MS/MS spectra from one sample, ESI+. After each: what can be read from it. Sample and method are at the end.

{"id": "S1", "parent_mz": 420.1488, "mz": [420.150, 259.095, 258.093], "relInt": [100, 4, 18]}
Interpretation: Ion formula probably C15H27NNaO11+. This scan alone may not settle the call. (p = 0.71). Retention time: 0.8 min.
Fragment ions: 258.093 = C9H17NNaO6+ | 420.150 = precursor

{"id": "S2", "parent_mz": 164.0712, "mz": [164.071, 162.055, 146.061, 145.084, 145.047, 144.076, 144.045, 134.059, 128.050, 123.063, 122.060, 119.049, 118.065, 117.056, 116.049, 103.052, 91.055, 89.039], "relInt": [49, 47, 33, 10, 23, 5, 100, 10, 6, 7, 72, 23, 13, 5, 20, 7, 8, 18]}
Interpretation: C9H10NO2+; most likely C9H9NO2 as [M+H]+. No structure assigned. Retention time: 3.4 min.

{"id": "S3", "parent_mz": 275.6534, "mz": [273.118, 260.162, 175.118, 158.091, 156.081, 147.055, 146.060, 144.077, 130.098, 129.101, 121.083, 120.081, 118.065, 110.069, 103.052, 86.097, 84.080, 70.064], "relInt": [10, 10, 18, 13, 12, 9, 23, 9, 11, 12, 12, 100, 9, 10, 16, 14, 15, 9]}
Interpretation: Small ions: 70.064 C4H8N+. Formula: undetermined. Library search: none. Retention time: 3.6 min.

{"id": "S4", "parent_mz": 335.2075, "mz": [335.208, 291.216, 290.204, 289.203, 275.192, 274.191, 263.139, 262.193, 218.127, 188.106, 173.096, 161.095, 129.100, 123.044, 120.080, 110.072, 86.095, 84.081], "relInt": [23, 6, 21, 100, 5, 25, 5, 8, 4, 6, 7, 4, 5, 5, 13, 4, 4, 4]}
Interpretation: Precursor loses CH2O2 to 289.203. Tentative formulas, best first: C17H27N4O3+ 0.38. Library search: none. Retention time: 3.8 min.

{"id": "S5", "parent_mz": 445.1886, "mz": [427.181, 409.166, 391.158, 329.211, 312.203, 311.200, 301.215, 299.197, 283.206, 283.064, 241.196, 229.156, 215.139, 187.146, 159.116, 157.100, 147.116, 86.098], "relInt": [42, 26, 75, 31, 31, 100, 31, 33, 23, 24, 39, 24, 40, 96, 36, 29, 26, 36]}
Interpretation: Precursor loses H2O to 427.181, 2 H2O to 409.166, 3 H2O to 391.158. Small ions: 86.098 C5H12N+. Often a marker: 86.098 (leucine or isoleucine immonium); isomers are possible. Tentative formulas, best first: C23H30N2O5P+ 0.27; C24H30ClN2O4+ 0.10. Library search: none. Retention time: 4.1 min.

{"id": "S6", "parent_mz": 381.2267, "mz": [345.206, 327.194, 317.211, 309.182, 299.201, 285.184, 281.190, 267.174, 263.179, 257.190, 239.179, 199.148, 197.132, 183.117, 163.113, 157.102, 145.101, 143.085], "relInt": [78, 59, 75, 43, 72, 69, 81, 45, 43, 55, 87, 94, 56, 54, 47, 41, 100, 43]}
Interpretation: Precursor loses 2 H2O to 345.206, 3 H2O to 327.194, CH2O2 + H2O to 317.211. Tentative formulas, best first: C22H29N4O2+ 0.22. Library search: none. Retention time: 4.1 min.

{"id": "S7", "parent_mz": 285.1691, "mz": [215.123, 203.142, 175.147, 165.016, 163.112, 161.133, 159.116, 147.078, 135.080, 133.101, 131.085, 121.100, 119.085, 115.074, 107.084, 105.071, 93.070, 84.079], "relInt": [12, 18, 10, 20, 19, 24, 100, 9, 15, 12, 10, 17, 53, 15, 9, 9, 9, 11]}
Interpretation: Small ions: 84.079 C5H10N+. Tentative formulas, best first: C16H21N4O+ 0.11. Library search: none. Retention time: 4.2 min.

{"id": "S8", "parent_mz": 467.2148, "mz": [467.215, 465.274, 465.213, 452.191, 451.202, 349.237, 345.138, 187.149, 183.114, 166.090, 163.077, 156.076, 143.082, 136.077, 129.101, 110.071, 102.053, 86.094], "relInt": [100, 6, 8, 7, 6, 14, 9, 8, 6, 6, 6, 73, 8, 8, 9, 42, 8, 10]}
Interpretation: Tentatively JBIR-94, COc1cc(CCC(=O)NCCCCNC(=O)CCc2ccc(O)c(OC)c2)ccc1O (C24H32N2O6, [M+Na]+). Likely class: Phenols. This ion alone may not settle the call. (p = 0.53). Retention time: 4.6 min.
Fragment ions: 129.101 = C6H13N2O+ | 136.077 = C8H10NO+ | 156.076 = C9H11NNa+ | 187.149 = C14H19+ | 345.138 = C16H22N2NaO5+ | 467.215 = precursor

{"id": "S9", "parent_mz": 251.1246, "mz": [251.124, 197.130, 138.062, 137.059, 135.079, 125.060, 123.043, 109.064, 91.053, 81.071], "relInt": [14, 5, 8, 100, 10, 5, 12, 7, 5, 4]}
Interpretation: Tentative formulas, best first: C14H19O4+ 0.18; C9H19N2O6+ 0.13. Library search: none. Retention time: 5.1 min.

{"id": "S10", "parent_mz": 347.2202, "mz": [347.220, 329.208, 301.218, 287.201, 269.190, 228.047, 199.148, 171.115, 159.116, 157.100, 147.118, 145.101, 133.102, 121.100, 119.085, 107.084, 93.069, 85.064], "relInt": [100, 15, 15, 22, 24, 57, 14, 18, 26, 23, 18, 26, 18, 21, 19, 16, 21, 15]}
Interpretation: C21H31O4+; most likely C21H30O4 as [M+H]+. No structure assigned. (p = 0.76). Retention time: 5.4 min.
Fragment ions: 85.064 = C5H9O+ | 93.069 = C7H9+ | 107.084 = C8H11+ | 119.085 = C9H11+ | 121.100 = C9H13+ | 133.102 = C10H13+ | 145.101 = C11H13+ | 147.118 = C11H15+ | 157.100 = C12H13+ | 159.116 = C12H15+ | 171.115 = C13H15+ | 199.148 = C15H19+ | 269.190 = C19H25O+ | 287.201 = C19H27O2+ | 301.218 = C20H29O2+ | 329.208 = C21H29O3+ | 347.220 = precursor

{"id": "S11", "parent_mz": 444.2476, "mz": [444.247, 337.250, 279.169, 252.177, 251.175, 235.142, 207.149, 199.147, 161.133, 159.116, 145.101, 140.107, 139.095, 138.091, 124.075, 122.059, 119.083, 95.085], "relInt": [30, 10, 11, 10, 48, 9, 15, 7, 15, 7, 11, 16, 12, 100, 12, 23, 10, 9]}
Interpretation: Tentative formulas, best first: C24H34N3O5+ 0.11. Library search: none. Retention time: 5.7 min.

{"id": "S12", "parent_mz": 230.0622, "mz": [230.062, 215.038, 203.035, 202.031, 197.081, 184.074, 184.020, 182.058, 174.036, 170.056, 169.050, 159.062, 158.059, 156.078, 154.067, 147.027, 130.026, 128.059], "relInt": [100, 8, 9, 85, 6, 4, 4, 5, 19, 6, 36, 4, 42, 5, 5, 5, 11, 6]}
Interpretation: Precursor loses C2H4 to 202.031. Tentative formulas, best first: C13H12NOS+ 0.80. Top candidate: [M+H]+ of C13H11NOS. Assuming C13H12NOS+: fragment formulas: 202.031 C11H8NOS+, 184.074 C12H10NO+, 184.020 C11H6NS+, 182.058 C12H8NO+, 174.036 C10H8NS+, 158.059 C10H8NO+, 147.027 C9H7S+. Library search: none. Retention time: 6.2 min.

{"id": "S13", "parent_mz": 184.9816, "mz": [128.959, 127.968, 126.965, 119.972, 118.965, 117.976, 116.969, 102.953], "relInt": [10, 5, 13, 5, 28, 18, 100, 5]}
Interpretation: Reads as inorganic or metal-containing ion. (p = 0.80). Retention time: 10.3 min.

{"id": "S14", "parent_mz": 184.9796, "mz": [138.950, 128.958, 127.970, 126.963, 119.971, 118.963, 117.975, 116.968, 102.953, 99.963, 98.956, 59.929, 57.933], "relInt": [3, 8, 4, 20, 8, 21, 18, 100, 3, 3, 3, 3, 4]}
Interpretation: Reads as inorganic or metal-containing ion. (p = 0.80). Retention time: 11.3 min.

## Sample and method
Organism or sample type: Rattus norvegicus
MS platform: impact
Method: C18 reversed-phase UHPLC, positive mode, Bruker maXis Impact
Material: cecal content
